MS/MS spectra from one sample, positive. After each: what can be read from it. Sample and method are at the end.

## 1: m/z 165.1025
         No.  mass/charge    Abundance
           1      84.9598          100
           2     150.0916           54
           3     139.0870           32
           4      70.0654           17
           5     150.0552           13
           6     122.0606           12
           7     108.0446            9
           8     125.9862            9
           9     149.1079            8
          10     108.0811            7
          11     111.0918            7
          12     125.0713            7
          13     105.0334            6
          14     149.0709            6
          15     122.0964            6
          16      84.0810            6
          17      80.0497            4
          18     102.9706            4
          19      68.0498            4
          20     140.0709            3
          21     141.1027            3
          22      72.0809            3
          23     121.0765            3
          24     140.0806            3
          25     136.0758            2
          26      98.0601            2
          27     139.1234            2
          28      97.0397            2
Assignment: Ion formula probably C9H13N2O+. Retention time: 0.6 min.

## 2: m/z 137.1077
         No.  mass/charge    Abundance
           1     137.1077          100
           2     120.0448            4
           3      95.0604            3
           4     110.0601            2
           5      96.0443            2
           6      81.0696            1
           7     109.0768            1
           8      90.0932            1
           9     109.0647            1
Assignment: Ion formula probably C8H13N2+. Retention time: 0.6 min.

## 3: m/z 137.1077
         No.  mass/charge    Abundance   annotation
           1      70.0654          100     C4H8N+
           2      94.0652           78     C6H8N+
           3     111.0917           43   C6H11N2+
           4     122.0602           41
           5     112.0758           35
           6      98.0601           35
           7      97.0763           34    C5H9N2+
           8      82.0653           34     C5H8N+
           9      96.0807           31    C6H10N+
          10      85.0761           20    C4H9N2+
          11     110.0713           19
          12     110.0842           18
          13      72.0810           18    C4H10N+
          14     108.0445           14
          15      84.0806           13    C5H10N+
          16      97.0635           12
          17     124.9302           12
Assignment: Ion formula probably C8H13N2+. Retention time: 0.6 min.

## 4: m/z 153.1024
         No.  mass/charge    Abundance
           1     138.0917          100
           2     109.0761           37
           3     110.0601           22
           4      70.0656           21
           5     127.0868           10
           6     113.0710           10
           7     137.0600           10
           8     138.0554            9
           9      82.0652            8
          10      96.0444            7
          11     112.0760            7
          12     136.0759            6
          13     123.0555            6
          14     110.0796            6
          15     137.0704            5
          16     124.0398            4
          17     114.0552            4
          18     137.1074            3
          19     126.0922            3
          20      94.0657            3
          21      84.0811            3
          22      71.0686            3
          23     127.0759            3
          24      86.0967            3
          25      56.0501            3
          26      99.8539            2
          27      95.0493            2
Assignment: Ion formula C8H13N2O+; adduct and structure open. Retention time: 0.6 min.

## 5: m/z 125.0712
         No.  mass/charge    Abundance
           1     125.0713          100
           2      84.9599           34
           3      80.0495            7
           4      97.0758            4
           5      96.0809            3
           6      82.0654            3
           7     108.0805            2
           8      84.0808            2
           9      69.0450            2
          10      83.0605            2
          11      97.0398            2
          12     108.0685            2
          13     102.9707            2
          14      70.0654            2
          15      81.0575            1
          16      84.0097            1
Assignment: Ion formula probably C6H9N2O+. Retention time: 0.7 min.

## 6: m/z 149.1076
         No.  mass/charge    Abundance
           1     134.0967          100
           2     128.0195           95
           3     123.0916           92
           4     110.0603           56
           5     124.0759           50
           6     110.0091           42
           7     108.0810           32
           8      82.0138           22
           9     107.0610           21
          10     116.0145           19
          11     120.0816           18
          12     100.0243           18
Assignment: Ion formula C9H13N2+; adduct and structure open. A better scan would help confirm this. Some main peaks are unassigned, so the spectrum may be mixed. Retention time: 0.7 min.

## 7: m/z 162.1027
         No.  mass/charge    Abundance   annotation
           1     162.1022          100 C9H12N3+ precursor
           2     105.0333            6   C5H3N3+•
           3      95.0601            6    C5H7N2+
           4     135.0549            4
           5     134.0719            3    C7H8N3+
           6     146.0599            2
Assignment: Ion formula probably C9H12N3+. Retention time: 0.7 min.

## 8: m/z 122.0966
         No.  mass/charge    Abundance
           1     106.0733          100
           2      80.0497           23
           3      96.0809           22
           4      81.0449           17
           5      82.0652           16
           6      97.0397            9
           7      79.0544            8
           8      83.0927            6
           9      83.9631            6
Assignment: Likely formula C8H11N ([M+H]+, ion C8H12N+). Some main peaks are unassigned, so the spectrum may be mixed. Retention time: 0.7 min.

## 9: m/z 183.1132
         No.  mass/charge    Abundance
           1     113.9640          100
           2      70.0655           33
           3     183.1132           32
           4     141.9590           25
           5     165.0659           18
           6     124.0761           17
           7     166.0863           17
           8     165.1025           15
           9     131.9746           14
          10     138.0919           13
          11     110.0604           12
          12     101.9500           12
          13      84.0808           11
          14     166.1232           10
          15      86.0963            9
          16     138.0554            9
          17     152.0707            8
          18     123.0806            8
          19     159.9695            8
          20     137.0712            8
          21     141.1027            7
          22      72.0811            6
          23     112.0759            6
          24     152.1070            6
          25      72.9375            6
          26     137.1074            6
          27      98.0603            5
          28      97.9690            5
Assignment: Ion formula probably C9H15N2O2+. A better scan would help confirm this. Some main peaks are unassigned, so the spectrum may be mixed. Retention time: 0.7 min.

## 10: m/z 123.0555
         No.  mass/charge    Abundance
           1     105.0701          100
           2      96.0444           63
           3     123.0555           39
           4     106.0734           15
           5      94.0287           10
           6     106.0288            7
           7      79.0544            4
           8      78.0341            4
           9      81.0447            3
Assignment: Likely formula C6H6N2O ([M+H]+, ion C6H7N2O+). Retention time: 0.7 min.

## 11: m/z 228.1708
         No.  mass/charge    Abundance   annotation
           1     129.1025          100  C6H13N2O+
           2     115.0868           56  C5H11N2O+
           3      72.0811           51    C4H10N+
           4      70.0654           23     C4H8N+
           5     116.0709           23  C5H10NO2+
           6      86.0965           20    C5H12N+
           7     183.1134           16 C9H15N2O2+
           8     112.0760           13   C6H10NO+
           9     210.1240           12
          10     140.0708            8  C7H10NO2+
          11     183.1496            7 C10H19N2O+
          12     211.1082            7
          13     128.0820            6  C5H10N3O+
          14     169.0974            4 C8H13N2O2+
          15      84.0445            4
          16     154.0869            3
          17      84.0810            3
          18     127.0867            3
          19     149.0709            3
          20     110.0600            3
          21     211.1264            2
          22      86.0599            2
          23     141.1025            2
          24      58.0657            2
          25     166.0869            2
          26     157.0976            2
          27     117.0741            2
          28     149.0593            2
Assignment: Ion formula probably C11H22N3O2+. Class: Carboxylic acids and derivatives. Retention time: 0.7 min.

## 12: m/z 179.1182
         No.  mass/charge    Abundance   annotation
           1      84.0446          100    C4H6NO+
           2      70.0655           65     C4H8N+
           3     150.0916           45   C9H12NO+
           4     163.1231           42
           5     136.0761           36   C8H10NO+
           6     164.0710           33
           7     111.0920           28   C6H11N2+
           8     135.0917           21   C8H11N2+
           9     164.1069           21
          10     163.0860           20  C9H11N2O+
          11     150.0552           17
          12     122.0603           15    C7H8NO+
          13     138.0915           13   C8H12NO+
          14     137.0712           12   C7H9N2O+
          15      94.0289           11    C5H4NO+
          16     153.1026           10  C8H13N2O+
          17     105.0335            9     C7H5O+
          18     111.9685            9
          19     139.0868            9  C7H11N2O+
          20     153.0665            8
          21      85.0764            7    C4H9N2+
          22      86.0601            6    C4H8NO+
          23      84.0807            6    C5H10N+
          24     152.1187            6
          25     153.1390            6
          26     109.0762            6    C6H9N2+
          27      96.0450            5    C5H6NO+
          28     154.1337            5
Assignment: Ion formula probably C10H15N2O+. May be an in-source fragment. Retention time: 0.8 min.

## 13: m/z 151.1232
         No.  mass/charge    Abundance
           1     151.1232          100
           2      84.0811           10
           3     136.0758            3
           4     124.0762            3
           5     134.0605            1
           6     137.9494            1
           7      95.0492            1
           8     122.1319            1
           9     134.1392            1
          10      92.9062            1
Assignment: Ion formula probably C9H15N2+. Retention time: 0.8 min.

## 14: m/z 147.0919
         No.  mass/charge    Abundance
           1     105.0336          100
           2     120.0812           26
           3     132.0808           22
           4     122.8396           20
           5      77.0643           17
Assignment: Likely formula C9H10N2 ([M+H]+, ion C9H11N2+). Some main peaks are unassigned, so the spectrum may be mixed. Retention time: 0.8 min.

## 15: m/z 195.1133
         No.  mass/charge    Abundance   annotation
           1     195.1131          100 C10H15N2O2+ precursor
           2      70.0655           52     C4H8N+
           3     177.1021           25 C10H13N2O+
           4     178.1229           21
           5     179.0811           16 C9H11N2O2+
           6     149.1074           14   C9H13N2+
           7     151.0868           14  C8H11N2O+
           8     150.0553           14   C8H8NO2+
           9     125.0709           13   C6H9N2O+
          10      98.0598           10    C5H8NO+
          11     134.0965            9    C9H12N+
          12     178.0859            8 C10H12NO2+
          13     120.0808            7    C8H10N+
          14     136.0759            7   C8H10NO+
          15     109.0762            6    C6H9N2+
          16     150.0908            6   C9H12NO+
          17      84.0809            6    C5H10N+
          18     177.0656            6
          19     176.1074            5
          20     149.0702            5
          21     167.1179            5  C9H15N2O+
          22     153.1017            4  C8H13N2O+
          23      68.0499            4     C4H6N+
          24     164.0705            4  C9H10NO2+
          25     135.0916            4   C8H11N2+
          26     163.0491            4
          27     129.1022            4  C6H13N2O+
          28     100.0753            3   C5H10NO+
Assignment: Likely formula C10H14N2O2 ([M+H]+, ion C10H15N2O2+). Retention time: 0.8 min.
Ranked candidates for C10H14N2O2 [M+H]+: O=C1C2CCCN2C(=O)C2CCCN12, p=50%; C=CCC1NC(=O)C2CCCN2C1=O, p=5%; O=C1NC2(CCC2)C(=O)N2CCCC12, p=4%; none of these, p=41%

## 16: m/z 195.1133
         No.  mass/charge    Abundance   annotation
           1     179.1181          100
           2      70.0655           62     C4H8N+
           3     179.0817           56 C9H11N2O2+
           4     134.0968           55    C9H12N+
           5     151.0864           46  C8H11N2O+
           6     125.0711           31   C6H9N2O+
           7     120.0808           30    C8H10N+
           8     165.1025           28  C9H13N2O+
           9     152.1072           22   C9H14NO+
          10     180.1021           20
          11     138.0554           19   C7H8NO2+
          12     153.1024           17  C8H13N2O+
          13     137.1076           17   C8H13N2+
          14     151.1232           16   C9H15N2+
          15     166.0864           16  C9H12NO2+
          16     129.1028           15  C6H13N2O+
          17      84.0809           15    C5H10N+
          18     138.0917           14   C8H12NO+
          19     139.0868           14  C7H11N2O+
          20     122.0603           14    C7H8NO+
          21     123.0919           14   C7H11N2+
          22     152.0706           14  C8H10NO2+
          23      98.0603           14    C5H8NO+
          24      72.0812           13    C4H10N+
          25      94.0651           13     C6H8N+
          26     124.0761           13   C7H10NO+
          27      86.0966           12    C5H12N+
          28      71.0688           12
Assignment: Ion formula probably C10H15N2O2+. Retention time: 0.8 min.

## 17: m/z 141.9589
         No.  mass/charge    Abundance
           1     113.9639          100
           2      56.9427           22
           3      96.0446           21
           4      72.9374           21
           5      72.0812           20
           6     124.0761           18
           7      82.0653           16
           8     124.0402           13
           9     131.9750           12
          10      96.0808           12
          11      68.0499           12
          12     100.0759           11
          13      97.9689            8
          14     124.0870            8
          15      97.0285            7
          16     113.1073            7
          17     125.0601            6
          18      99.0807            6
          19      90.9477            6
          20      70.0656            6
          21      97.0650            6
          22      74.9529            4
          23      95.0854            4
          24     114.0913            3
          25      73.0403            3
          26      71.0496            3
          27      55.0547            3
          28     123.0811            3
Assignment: Reads as iron adduct ion (FeC3H4NO2+). Retention time: 0.8 min.

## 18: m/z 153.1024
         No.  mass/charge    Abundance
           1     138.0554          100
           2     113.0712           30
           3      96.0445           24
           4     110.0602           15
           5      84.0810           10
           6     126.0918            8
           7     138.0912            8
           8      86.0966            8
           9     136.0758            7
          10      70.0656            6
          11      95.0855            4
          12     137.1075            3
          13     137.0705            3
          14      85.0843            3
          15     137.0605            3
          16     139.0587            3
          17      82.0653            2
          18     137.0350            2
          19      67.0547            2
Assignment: Ion formula C8H13N2O+; adduct and structure open. Some main peaks are unassigned, so the spectrum may be mixed. Retention time: 0.8 min.

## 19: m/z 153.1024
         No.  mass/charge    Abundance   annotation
           1     153.1025          100 C8H13N2O+ precursor
           2     138.0554           23
           3      84.0810           15    C5H10N+
           4     113.0711            7   C5H9N2O+
           5     136.0761            7   C8H10NO+
           6     126.0917            7   C7H12NO+
           7      96.0445            6    C5H6NO+
           8      86.0967            6    C5H12N+
           9      70.0654            4     C4H8N+
          10     110.0601            3    C6H8NO+
          11     112.0758            3   C6H10NO+
          12     137.0602            2
          13     138.0787            2
          14     108.0810            2    C7H10N+
          15     122.0966            2
          16      95.0492            2     C6H7O+
          17     109.0646            2     C7H9O+
          18      58.0656            1     C3H8N+
          19     132.9589            1
          20     137.0706            1
          21      68.0495            1
          22      85.0843            1
          23      57.0704            1
          24      84.0448            1
          25      69.0706            1
          26     136.1571            1
Assignment: Ion formula C8H13N2O+; adduct and structure open. Retention time: 0.8 min.

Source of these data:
Source: Homo sapiens
Mass spectrometer: Q Exactive
Preparation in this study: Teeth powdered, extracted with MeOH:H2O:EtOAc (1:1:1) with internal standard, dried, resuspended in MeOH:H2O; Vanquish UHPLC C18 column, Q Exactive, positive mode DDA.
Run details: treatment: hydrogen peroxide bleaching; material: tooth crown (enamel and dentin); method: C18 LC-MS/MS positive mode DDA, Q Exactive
Title: phase 3 300 human teeth samples
